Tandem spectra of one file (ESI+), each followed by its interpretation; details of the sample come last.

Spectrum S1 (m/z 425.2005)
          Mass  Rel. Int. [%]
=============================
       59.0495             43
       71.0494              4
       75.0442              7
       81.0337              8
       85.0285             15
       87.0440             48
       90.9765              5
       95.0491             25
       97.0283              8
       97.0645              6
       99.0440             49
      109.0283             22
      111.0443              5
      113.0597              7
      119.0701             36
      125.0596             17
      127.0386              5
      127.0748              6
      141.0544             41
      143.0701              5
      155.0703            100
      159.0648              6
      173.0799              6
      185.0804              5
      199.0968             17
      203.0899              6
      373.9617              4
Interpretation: Tentative composition C18H33O11+. Estimated probability 0.71. RT 5.7 min.

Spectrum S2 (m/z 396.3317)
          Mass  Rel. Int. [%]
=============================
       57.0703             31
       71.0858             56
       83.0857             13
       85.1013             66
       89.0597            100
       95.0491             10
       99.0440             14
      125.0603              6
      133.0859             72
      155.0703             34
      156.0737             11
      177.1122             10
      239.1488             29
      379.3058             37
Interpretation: Precursor loses NH3 to 379.3058. Tentatively 2-[2-[2-[2-(2-decoxyethoxy)ethoxy]ethoxy]ethoxy]ethanol, CCCCCCCCCCOCCOCCOCCOCCOCCO or a related isomer (C20H42O6, [M+NH4]+). Class: Organooxygen compounds. Estimated probability 0.50. RT 5.8 min.
Ranked candidates for C20H42O6 [M+NH4]+: 2-[2-[2-[2-(2-decoxyethoxy)ethoxy]ethoxy]ethoxy]ethanol, CCCCCCCCCCOCCOCCOCCOCCOCCO: 0.50; CCCCC(C)CCCCOCCOCCOCCOCCOCCO: 0.06; CCCCCCC(C)CCOCCOCCOCCOCCOCCO: 0.05; CC(C)CCCCCCCOCCOCCOCCOCCOCCO: 0.04; CCCCCC(C)CCCOCCOCCOCCOCCOCCO: 0.04; none of these: 0.31

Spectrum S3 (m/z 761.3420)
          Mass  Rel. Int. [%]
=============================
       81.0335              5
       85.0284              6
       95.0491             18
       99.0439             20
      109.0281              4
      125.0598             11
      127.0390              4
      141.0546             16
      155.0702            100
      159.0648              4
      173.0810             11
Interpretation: Low-mass fragments fit 155.0702 C8H11O3+, 141.0546 C7H9O3+, 95.0491 C6H7O+. No confident formula. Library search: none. RT 5.7 min.

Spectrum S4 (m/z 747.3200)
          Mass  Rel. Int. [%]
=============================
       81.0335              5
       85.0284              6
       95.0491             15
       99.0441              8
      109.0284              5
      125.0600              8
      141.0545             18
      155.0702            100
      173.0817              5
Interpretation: Low-mass fragments fit 155.0702 C8H11O3+, 141.0545 C7H9O3+, 95.0491 C6H7O+. Formula candidates: C38H51O15+ (88% of fragment height). If right, neutral C38H50O15, [M+H]+. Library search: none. RT 5.7 min.

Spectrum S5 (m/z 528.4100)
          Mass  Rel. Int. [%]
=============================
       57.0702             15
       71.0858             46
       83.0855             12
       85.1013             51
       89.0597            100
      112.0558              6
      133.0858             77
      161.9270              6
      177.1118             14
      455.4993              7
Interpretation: Tentatively CCCCCCCCCCOCCOCCOCCOCCOCCOCCOCCOCCO or a related isomer (C26H54O9, [M+NH4]+). Class: Organooxygen compounds. Estimated probability 0.70. RT 5.8 min.
Ranked candidates for C26H54O9 [M+NH4]+: CCCCCCCCCCOCCOCCOCCOCCOCCOCCOCCOCCO: 0.70; none of these: 0.30

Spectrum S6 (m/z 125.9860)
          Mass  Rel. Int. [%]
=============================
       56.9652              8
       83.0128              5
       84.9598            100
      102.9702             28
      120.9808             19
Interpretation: Reads as calcium adduct ion (CaC3H4NO2+). Estimated probability 0.65. RT 5.8 min.

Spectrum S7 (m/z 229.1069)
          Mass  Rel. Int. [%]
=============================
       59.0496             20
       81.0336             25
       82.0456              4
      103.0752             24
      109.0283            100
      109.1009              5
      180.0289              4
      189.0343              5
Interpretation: Likely 5-[2-(2-methoxyethoxy)ethoxymethyl]furan-2-carbaldehyde, COCCOCCOCc1ccc(C=O)o1 (C11H16O5, [M+H]+). Estimated probability 0.76. RT 5.7 min.
Ranked candidates for C11H16O5 [M+H]+: 5-[2-(2-methoxyethoxy)ethoxymethyl]furan-2-carbaldehyde, COCCOCCOCc1ccc(C=O)o1: 0.76; none of these: 0.24

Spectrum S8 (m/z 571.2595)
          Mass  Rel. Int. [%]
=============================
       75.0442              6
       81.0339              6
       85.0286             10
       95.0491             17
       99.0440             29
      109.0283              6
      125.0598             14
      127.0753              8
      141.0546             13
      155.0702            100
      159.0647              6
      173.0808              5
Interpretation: Tentative composition C24H43O15+. Estimated probability 0.82. RT 5.7 min.

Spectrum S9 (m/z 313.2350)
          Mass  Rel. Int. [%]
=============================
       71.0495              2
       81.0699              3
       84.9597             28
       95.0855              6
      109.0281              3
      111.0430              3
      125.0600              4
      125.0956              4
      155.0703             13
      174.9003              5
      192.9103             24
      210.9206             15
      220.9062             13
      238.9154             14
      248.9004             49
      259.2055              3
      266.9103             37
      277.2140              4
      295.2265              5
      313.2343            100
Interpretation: Composition C16H34NaO4+; not identified further. Another ion of the same compound would help confirm this. Much of the strong signal is not assigned to this ion. RT 5.8 min.

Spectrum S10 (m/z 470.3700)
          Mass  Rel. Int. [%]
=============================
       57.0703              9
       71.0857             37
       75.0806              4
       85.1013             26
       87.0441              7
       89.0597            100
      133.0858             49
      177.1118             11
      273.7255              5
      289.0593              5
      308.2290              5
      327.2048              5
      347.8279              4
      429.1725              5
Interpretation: Tentatively CCCCCCCCCOCCOCCOCCOCCOCCOCCOCCO or a related isomer (C23H48O8, [M+NH4]+). Class: Organooxygen compounds. Estimated probability 0.52. RT 5.7 min.
Ranked candidates for C23H48O8 [M+NH4]+: CCCCCCCCCOCCOCCOCCOCCOCCOCCOCCO: 0.41; CCC(C)CCCCCOCCOCCOCCOCCOCCOCCOCCO (in silico): 0.03; CC(C)CCCCCCOCCOCCOCCOCCOCCOCCOCCO (in silico): 0.03; none of these: 0.53

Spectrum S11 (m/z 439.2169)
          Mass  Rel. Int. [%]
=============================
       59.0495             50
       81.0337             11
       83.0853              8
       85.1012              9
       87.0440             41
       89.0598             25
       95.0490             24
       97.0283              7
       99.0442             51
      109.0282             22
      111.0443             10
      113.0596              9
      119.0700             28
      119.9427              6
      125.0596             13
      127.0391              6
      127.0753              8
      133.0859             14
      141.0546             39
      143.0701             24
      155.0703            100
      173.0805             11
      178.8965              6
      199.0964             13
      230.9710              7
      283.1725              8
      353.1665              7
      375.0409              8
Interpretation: Tentative composition C19H35O11+. Estimated probability 0.81. RT 5.8 min.

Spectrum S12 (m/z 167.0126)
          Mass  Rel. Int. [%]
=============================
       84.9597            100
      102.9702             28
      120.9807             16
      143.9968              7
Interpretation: Likely inorganic or metal-containing ion. Estimated probability 0.80. RT 5.8 min.

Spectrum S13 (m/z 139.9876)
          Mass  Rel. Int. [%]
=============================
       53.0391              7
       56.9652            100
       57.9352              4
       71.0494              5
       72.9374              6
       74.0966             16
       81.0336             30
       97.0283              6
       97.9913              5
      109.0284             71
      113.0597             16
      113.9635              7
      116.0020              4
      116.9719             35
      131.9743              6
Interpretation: Likely inorganic or metal-containing ion. A better scan would help confirm this. Estimated probability 0.78. RT 5.6 min.

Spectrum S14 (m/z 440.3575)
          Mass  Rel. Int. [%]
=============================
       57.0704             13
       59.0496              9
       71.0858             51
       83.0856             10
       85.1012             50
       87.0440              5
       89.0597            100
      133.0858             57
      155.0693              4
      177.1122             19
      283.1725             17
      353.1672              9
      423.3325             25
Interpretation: Precursor loses NH3 to 423.3325. Tentatively CCCCCCCCCCOCCOCCOCCOCCOCCOCCO or a related isomer (C22H46O7, [M+NH4]+). Class: Organooxygen compounds. Estimated probability 0.62. RT 5.8 min.
Ranked candidates for C22H46O7 [M+NH4]+: CCCCCCCCCCOCCOCCOCCOCCOCCOCCO: 0.62; CC(C)CCCCCCCOCCOCCOCCOCCOCCOCCO: 0.06; none of these: 0.32

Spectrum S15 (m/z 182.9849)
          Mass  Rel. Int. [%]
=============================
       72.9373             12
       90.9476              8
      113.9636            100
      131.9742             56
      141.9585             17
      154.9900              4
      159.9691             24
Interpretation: Likely inorganic or metal-containing ion. Estimated probability 0.80. RT 5.6 min.

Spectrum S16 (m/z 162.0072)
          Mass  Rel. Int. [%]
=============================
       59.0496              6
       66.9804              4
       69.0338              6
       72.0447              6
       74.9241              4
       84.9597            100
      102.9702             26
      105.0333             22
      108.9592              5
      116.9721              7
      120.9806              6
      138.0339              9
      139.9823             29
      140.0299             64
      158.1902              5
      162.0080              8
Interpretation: Likely inorganic or metal-containing ion. Estimated probability 0.80. RT 5.7 min.

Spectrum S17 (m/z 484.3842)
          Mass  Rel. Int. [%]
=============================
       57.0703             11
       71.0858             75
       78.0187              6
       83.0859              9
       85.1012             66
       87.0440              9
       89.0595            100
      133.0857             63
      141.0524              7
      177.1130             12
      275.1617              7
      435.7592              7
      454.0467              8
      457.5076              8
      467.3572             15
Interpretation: Precursor loses NH3 to 467.3572. Tentatively CCCCCCCCCCOCCOCCOCCOCCOCCOCCOCCO or a related isomer (C24H50O8, [M+NH4]+). Class: Organooxygen compounds. Estimated probability 0.65. RT 5.8 min.
Ranked candidates for C24H50O8 [M+NH4]+: CCCCCCCCCCOCCOCCOCCOCCOCCOCCOCCO: 0.65; none of these: 0.35

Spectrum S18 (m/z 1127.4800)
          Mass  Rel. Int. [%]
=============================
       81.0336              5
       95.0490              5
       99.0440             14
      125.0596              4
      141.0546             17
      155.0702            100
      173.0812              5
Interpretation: Low-mass fragments fit 155.0702 C8H11O3+, 141.0546 C7H9O3+, 99.0440 C5H7O2+. No confident formula. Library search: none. RT 5.7 min.

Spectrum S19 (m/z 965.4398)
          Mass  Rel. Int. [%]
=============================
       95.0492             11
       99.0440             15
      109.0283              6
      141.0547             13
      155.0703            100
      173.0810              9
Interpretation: Low-mass fragments fit 155.0703 C8H11O3+, 141.0547 C7H9O3+, 99.0440 C5H7O2+. No confident formula. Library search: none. RT 5.7 min.

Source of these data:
Organism or sample type: Homo sapiens
Acquired on: Q Exactive
Sample metadata: material: saliva; extract: 80% methanol; time: 19:00 h
Title: SEED - Saliva Dataset
MassIVE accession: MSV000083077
